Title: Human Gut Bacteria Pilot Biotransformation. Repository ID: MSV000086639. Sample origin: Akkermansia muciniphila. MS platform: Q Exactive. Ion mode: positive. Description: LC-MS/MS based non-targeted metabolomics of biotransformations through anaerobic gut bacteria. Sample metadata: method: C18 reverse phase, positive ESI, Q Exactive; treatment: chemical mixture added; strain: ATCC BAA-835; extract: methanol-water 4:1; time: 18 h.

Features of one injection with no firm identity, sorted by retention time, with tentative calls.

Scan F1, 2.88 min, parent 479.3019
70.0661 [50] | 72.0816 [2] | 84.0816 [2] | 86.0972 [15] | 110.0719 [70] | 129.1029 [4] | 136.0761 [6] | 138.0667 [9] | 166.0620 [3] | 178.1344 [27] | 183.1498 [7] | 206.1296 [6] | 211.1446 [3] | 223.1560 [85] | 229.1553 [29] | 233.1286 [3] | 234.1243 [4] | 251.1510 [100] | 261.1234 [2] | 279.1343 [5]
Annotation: Fragments with one fitting formula: 138.0667 C6H8N3O+, 136.0761 C8H10NO+, 110.0719 C5H8N3+, 86.0972 C5H12N+.

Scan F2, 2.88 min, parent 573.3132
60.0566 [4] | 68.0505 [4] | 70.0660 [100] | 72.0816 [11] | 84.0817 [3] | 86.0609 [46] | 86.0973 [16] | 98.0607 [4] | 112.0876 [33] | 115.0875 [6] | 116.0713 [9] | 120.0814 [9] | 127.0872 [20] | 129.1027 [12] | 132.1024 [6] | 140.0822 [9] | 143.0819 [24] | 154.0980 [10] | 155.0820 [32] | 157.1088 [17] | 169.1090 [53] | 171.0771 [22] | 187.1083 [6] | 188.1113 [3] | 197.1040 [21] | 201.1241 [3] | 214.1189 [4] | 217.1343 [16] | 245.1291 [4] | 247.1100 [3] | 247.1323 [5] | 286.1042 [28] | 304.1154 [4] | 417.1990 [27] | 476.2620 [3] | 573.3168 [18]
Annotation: Peaks explained: 286.1042 C11H16N3O6+, 169.1090 C7H13N4O+, 155.0820 C7H11N2O2+, 112.0876 C5H10N3+, 86.0609 C4H8NO+, 70.0660 C4H8N+. Tentatively NC(N)=NCCCC(N)C(=O)NCC(=O)N1CCCC1C(=O)NC(Cc1ccccc1)C(=O)N1CCCC1C(=O)O or a related isomer (C27H40N8O6, [M+H]+).
Structure candidates for C27H40N8O6 [M+H]+, most likely first: 42% NC(N)=NCCCC(N)C(=O)NCC(=O)N1CCCC1C(=O)NC(Cc1ccccc1)C(=O)N1CCCC1C(=O)O; 58% something else

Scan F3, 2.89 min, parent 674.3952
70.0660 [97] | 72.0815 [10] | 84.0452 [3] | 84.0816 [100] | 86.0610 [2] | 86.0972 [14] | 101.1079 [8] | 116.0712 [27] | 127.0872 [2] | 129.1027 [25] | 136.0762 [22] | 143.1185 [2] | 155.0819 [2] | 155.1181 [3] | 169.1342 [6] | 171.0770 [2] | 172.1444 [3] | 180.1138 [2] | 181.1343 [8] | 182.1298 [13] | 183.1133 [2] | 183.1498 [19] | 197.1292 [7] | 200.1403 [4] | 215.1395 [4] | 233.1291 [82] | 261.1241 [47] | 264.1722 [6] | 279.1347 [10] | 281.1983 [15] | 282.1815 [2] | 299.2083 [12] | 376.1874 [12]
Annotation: Fragments with one fitting formula: 169.1342 C9H17N2O+, 136.0762 C8H10NO+, 129.1027 C6H13N2O+, 116.0712 C5H10NO2+, 101.1079 C5H13N2+, 86.0972 C5H12N+, 84.0816 C5H10N+, 72.0815 C4H10N+.

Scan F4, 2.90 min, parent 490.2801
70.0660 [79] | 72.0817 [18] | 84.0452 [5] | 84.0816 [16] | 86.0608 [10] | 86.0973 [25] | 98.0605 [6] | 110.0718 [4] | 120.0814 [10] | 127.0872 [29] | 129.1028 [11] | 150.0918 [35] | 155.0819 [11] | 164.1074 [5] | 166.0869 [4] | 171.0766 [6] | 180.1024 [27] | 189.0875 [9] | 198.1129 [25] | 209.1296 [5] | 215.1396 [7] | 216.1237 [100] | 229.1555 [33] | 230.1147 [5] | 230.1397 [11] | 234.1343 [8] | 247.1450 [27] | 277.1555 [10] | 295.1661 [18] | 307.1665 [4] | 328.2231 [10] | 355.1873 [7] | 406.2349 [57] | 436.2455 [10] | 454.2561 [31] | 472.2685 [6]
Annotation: Fragments with one fitting formula: 155.0819 C7H11N2O2+, 150.0918 C9H12NO+, 129.1028 C6H13N2O+, 127.0872 C6H11N2O+, 120.0814 C8H10N+, 86.0973 C5H12N+, 86.0608 C4H8NO+, 84.0816 C5H10N+.

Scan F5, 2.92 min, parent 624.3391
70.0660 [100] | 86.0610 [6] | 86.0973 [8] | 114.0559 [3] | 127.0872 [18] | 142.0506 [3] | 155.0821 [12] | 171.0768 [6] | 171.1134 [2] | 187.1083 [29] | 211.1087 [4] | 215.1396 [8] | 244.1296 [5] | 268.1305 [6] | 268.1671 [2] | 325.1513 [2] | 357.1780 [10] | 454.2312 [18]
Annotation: Fragments with one fitting formula: 171.0768 C7H11N2O3+, 155.0821 C7H11N2O2+, 127.0872 C6H11N2O+, 86.0973 C5H12N+, 86.0610 C4H8NO+.

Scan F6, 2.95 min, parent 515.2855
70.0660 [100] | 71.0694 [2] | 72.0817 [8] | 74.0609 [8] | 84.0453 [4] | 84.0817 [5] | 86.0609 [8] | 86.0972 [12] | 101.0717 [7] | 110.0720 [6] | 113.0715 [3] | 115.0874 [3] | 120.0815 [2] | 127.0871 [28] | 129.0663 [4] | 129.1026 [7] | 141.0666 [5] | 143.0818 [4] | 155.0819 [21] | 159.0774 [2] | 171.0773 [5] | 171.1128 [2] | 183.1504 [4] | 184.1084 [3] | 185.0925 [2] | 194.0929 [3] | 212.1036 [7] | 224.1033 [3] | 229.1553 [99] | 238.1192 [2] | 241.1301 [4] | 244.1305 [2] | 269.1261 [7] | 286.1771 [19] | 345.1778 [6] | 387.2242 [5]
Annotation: Fragments: 229.1553 C11H21N2O3+, 127.0871 C6H11N2O+, 70.0660 C4H8N+. Best ion formula, uncertain: C22H39N6O8+.

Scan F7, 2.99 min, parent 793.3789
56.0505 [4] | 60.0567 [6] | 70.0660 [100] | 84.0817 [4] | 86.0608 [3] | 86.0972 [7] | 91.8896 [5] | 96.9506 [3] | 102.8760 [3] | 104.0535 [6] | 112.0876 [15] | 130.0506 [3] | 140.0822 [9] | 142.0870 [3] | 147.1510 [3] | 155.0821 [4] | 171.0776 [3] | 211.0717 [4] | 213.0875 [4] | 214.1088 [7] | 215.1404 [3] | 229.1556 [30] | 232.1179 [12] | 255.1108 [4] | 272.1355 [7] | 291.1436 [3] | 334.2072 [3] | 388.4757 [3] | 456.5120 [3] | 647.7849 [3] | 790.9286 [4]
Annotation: Best ion formula, uncertain: C32H57N8O13S+.

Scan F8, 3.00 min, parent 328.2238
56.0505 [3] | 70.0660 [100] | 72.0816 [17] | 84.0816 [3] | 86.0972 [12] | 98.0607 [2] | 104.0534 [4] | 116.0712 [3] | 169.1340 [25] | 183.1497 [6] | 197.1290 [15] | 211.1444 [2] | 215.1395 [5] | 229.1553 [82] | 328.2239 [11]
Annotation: Assigned ions: 229.1553 C11H21N2O3+, 169.1340 C9H17N2O+, 72.0816 C4H10N+, 70.0660 C4H8N+. Tentatively Diprotin B, CC(C)CC(NC(=O)C1CCCN1C(=O)C(N)C(C)C)C(=O)O or a related isomer (C16H29N3O4, [M+H]+). Class: Carboxylic acids and derivatives.
Structure candidates for C16H29N3O4 [M+H]+, most likely first: 30% Diprotin B, CC(C)CC(NC(=O)C1CCCN1C(=O)C(N)C(C)C)C(=O)O; 11% CCC(C)C(NC(=O)C1CCCN1C(=O)C(N)C(C)C)C(=O)O; 59% something else

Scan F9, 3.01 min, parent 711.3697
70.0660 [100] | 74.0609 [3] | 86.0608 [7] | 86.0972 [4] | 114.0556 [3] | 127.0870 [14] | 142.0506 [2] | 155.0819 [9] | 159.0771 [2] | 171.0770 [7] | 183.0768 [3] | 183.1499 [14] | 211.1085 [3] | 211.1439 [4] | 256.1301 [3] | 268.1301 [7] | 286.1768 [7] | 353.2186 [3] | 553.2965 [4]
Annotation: Main product ions: 183.1499 C10H19N2O+, 155.0819 C7H11N2O2+, 127.0870 C6H11N2O+, 70.0660 C4H8N+. C31H51N8O11+; most likely C31H50N8O11 as [M+H]+. No structure assigned. Class: Polypeptides.

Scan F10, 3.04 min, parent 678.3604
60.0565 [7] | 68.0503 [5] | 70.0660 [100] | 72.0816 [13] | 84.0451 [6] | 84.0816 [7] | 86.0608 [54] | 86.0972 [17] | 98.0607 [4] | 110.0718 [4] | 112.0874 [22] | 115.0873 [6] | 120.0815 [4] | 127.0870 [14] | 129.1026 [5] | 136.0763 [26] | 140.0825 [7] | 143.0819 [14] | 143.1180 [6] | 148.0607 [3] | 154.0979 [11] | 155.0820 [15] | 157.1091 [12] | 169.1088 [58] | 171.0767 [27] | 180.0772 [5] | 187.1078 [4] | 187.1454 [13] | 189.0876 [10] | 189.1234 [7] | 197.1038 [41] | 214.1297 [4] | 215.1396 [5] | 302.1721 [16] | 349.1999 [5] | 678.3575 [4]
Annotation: Fragment formulas: 169.1088 C7H13N4O+, 70.0660 C4H8N+. Best ion formula, uncertain: C30H48N9O9+.
Structure candidates for C30H47N9O9 [M+H]+, most likely first: 11% CC(C)CC(NC(=O)CNC(=O)C1CC(O)CN1C(=O)C(Cc1ccc(O)cc1)NC(=O)CNC(=O)C(N)CCCNC(=N)N)C(=O)O (in silico); 89% something else

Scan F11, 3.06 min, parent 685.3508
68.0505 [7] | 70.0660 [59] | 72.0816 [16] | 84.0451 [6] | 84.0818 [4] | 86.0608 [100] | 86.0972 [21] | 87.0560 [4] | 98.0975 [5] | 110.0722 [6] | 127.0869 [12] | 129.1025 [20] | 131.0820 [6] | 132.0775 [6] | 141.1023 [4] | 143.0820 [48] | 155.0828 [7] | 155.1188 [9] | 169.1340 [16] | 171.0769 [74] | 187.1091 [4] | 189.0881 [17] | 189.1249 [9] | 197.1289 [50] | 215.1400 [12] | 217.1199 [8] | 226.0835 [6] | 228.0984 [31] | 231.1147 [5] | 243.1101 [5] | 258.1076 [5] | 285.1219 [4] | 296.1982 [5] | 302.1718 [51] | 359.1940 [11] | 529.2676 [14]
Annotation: Fragments with one fitting formula: 171.0769 C7H11N2O3+, 169.1340 C9H17N2O+, 155.1188 C8H15N2O+, 143.0820 C6H11N2O2+, 129.1025 C6H13N2O+, 127.0869 C6H11N2O+, 86.0972 C5H12N+, 86.0608 C4H8NO+.

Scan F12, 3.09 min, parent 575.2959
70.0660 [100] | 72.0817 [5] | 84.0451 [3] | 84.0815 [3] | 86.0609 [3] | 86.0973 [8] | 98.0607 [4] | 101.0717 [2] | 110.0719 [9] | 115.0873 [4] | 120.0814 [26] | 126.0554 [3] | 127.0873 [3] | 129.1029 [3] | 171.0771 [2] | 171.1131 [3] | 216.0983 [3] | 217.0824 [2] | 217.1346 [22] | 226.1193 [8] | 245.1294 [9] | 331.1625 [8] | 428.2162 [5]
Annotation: Best ion formula, uncertain: C24H41N6O10+. What was isolated is the M+2 isotope of that ion.

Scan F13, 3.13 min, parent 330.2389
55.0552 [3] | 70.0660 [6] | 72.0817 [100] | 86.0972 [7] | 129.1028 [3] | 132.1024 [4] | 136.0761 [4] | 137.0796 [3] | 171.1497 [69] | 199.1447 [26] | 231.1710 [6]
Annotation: C16H32N3O4+; most likely C16H31N3O4 as [M+H]+. No structure assigned.
Structure candidates for C16H31N3O4 [M+H]+, most likely first: 29% Val-Val-Leu, CC(C)CC(NC(=O)C(NC(=O)C(N)C(C)C)C(C)C)C(=O)O; 18% Val-Val-Ile, CCC(C)C(NC(=O)C(NC(=O)C(N)C(C)C)C(C)C)C(=O)O; 53% something else

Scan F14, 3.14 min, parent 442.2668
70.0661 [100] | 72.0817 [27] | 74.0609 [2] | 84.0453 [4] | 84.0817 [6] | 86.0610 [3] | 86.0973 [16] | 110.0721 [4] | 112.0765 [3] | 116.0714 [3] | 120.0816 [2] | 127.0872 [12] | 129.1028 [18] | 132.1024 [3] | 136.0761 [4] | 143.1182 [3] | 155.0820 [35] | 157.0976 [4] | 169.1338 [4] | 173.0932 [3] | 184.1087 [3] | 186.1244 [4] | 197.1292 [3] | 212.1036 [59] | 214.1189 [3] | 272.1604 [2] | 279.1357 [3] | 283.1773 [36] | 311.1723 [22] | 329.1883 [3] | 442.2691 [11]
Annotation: Peaks explained: 212.1036 C9H14N3O3+, 70.0661 C4H8N+. C20H36N5O6+; most likely C20H35N5O6 as [M+H]+. No structure assigned. Class: Polypeptides.

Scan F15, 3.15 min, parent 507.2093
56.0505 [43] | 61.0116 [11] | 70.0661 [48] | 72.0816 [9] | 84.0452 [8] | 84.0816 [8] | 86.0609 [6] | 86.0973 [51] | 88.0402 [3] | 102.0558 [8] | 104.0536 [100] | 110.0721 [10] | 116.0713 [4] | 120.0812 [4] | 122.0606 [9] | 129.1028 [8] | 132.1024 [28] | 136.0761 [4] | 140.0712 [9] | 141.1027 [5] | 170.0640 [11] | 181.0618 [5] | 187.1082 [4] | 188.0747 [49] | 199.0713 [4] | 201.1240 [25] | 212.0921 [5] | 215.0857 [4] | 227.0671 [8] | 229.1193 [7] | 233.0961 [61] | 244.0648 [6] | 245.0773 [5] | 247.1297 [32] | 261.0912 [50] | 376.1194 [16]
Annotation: Fragments with one fitting formula: 140.0712 C7H10NO2+, 132.1024 C6H14NO2+, 129.1028 C6H13N2O+, 122.0606 C7H8NO+, 110.0721 C5H8N3+, 102.0558 C4H8NO2+, 86.0973 C5H12N+, 84.0452 C4H6NO+.

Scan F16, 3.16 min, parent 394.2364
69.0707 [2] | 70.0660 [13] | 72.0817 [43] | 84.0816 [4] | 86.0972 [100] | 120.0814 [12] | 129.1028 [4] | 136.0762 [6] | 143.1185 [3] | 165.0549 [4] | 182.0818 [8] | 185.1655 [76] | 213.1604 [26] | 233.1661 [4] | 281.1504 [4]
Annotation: Fragment formulas: 185.1655 C10H21N2O+, 86.0972 C5H12N+. C20H32N3O5+; most likely C20H31N3O5 as [M+H]+. No structure assigned. Class: Polypeptides.
Structure candidates for C20H31N3O5 [M+H]+, most likely first: 6% Ile-Val-Tyr, CCC(C)C(N)C(=O)NC(C(=O)NC(Cc1ccc(O)cc1)C(=O)O)C(C)C; 5% Val-Ile-Tyr, CCC(C)C(NC(=O)C(N)C(C)C)C(=O)NC(Cc1ccc(O)cc1)C(=O)O; 89% something else
